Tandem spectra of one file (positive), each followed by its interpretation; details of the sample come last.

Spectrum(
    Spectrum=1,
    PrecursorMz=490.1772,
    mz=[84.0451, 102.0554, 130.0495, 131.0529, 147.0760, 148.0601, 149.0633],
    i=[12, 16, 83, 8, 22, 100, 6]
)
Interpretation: Probably not a sample metabolite as such: magnesium adduct ion, MgC17H30N4O11+. Eluted at 0.3 min.

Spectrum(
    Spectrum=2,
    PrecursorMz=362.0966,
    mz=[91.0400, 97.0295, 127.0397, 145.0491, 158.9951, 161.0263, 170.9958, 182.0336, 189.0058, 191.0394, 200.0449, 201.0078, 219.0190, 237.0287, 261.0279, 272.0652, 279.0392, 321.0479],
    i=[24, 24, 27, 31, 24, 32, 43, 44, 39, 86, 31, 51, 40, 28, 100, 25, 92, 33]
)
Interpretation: Neutral losses: C6H10O5 to 200.0449, C6H12O6 to 182.0336. Small ions: 127.0397 C6H7O3+. Eluted at 0.4 min.

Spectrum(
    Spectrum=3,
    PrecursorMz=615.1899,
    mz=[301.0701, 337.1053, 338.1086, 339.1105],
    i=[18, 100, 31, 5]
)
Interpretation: Unassigned. Eluted at 2.6 min.

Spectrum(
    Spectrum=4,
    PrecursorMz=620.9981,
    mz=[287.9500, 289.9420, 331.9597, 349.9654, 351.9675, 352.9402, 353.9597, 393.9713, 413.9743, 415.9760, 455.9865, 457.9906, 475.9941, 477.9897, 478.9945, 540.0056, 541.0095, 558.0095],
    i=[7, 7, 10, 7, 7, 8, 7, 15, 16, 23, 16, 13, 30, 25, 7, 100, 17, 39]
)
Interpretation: Reads as inorganic or metal-containing ion. Eluted at 3.1 min.

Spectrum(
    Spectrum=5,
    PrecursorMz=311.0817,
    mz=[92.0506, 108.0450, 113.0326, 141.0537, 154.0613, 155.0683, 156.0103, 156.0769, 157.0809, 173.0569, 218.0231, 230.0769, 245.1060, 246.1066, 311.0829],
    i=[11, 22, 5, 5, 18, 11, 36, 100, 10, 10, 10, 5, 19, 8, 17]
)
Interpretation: Likely Sulfadimethoxine, COc1cc(NS(=O)(=O)c2ccc(N)cc2)nc(OC)n1 (C12H14N4O4S, [M+H]+). Likely class: Benzene and substituted derivatives. Eluted at 3.8 min.
Candidates for C12H14N4O4S [M+H]+, with the chance of each: Sulfadimethoxine, COc1cc(NS(=O)(=O)c2ccc(N)cc2)nc(OC)n1, p=76%; sulphamoprine, COc1cc(OC)nc(NS(=O)(=O)c2ccc(N)cc2)n1, p=9%; Sulfadoxine, COc1ncnc(NS(=O)(=O)c2ccc(N)cc2)c1OC, p=5%; not listed, p=10%
Peaks: 108.0450 C6H6NO+; 141.0537 C7H9O3+; 154.0613 C6H8N3O2+; 155.0683 C6H9N3O2+•; 156.0103 C4H4N4OS+•; 156.0769 C6H10N3O2+; 218.0231 C6H8N3O4S+ loss of C6H7N; 311.0829 precursor

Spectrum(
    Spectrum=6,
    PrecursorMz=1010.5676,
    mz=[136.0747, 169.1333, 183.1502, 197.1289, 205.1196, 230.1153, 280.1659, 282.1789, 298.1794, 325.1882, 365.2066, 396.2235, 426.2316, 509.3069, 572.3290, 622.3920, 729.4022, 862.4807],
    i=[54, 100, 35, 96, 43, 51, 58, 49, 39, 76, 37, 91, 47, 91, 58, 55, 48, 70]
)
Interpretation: Not annotated. Eluted at 4.6 min.

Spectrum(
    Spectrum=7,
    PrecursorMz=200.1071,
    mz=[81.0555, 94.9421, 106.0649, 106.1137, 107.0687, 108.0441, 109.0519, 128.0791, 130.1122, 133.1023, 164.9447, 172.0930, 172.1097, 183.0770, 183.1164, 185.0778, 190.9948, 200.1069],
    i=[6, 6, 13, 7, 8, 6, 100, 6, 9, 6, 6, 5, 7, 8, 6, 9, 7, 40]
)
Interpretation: Likely formula C13H13NO ([M+H]+, ion C13H14NO+). Likely class: Benzene and substituted derivatives. This scan alone may not settle the call. Eluted at 5.1 min.
Peaks: 106.0649 C7H8N+ loss of C6H6O; 108.0441 C6H6NO+ loss of C7H8; 109.0519 C6H7NO+•; 200.1069 precursor

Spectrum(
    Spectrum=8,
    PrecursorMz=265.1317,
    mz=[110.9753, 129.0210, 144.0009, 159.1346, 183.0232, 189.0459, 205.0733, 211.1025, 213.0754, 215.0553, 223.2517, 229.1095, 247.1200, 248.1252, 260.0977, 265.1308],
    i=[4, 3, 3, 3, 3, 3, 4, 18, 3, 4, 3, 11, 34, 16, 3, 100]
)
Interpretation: Neutral losses: H2O to 247.1200, 2 H2O to 229.1095. Eluted at 6.1 min.

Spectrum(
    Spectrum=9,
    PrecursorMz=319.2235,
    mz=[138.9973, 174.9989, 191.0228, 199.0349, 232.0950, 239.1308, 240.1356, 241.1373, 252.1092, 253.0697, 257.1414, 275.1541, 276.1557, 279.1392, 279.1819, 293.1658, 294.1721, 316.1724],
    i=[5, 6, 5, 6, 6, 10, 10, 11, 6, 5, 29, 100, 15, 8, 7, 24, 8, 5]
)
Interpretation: Tentative composition C18H32NaO3+. This ion alone may not settle the call. Much of the strong signal is not assigned to this ion. Eluted at 7.0 min.

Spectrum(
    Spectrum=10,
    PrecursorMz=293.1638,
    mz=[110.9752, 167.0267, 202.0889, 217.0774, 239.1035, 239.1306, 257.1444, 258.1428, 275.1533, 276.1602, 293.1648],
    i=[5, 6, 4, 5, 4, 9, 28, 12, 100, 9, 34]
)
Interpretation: Neutral losses: H2O to 275.1533. Ranked ion formulas (unconfirmed): C19H21N2O+ (31% of fragment height). The first would be C19H20N2O as [M+H]+. Eluted at 7.0 min.

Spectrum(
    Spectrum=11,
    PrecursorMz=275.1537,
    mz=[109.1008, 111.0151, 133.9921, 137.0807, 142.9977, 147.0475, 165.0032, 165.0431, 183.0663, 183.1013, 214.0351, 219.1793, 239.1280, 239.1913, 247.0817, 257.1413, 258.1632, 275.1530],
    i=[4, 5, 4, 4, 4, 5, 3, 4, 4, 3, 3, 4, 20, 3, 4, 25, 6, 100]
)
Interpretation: Small ions: 109.1008 C8H13+. Eluted at 7.0 min.

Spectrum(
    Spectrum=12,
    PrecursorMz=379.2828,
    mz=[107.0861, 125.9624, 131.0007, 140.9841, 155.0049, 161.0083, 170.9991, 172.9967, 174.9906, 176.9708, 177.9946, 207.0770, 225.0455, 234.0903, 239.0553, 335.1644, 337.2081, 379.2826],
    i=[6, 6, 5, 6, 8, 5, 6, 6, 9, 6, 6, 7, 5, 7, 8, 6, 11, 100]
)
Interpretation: Tentative composition C21H40NaO4+. This ion alone may not settle the call. Eluted at 8.1 min.

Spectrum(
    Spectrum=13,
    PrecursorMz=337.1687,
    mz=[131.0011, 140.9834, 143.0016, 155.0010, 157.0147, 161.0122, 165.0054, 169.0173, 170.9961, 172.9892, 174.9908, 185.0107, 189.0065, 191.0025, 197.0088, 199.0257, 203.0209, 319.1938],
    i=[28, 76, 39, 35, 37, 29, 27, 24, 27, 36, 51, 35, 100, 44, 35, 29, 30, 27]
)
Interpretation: Reads as metal adduct ion. Eluted at 8.2 min.

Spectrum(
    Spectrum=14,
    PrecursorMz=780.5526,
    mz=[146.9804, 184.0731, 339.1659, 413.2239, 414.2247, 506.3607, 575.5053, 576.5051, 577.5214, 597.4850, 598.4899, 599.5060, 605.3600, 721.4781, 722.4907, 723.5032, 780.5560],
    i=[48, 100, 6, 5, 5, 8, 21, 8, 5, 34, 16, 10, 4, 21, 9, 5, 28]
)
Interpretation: A weak lead: PC 36:5, C44H78NO8P, [M+H]+. Eluted at 8.2 min.
Peaks: 184.0731 C5H15NO4P+; 414.2247 C17H37NO8P+; 506.3607 C26H53NO6P+; 721.4781 C41H70O8P+ loss of C3H9N; 780.5560 precursor

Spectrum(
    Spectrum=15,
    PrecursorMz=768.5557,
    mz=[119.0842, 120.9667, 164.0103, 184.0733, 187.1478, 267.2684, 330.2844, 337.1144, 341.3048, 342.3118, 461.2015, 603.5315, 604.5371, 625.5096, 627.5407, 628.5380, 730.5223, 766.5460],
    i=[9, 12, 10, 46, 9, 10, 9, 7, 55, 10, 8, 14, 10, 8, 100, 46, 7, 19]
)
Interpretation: Ion formula C43H79NO8P+; adduct and structure open. Eluted at 8.3 min.

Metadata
Organism: Homo sapiens
Mass spectrometer: maXis
This injection: material: breast milk; clinical group: healthy; extract: methanol-water (4:1); method: positive ESI, C18 RP-UPLC, maXis Impact, 5 uL injection
Accession: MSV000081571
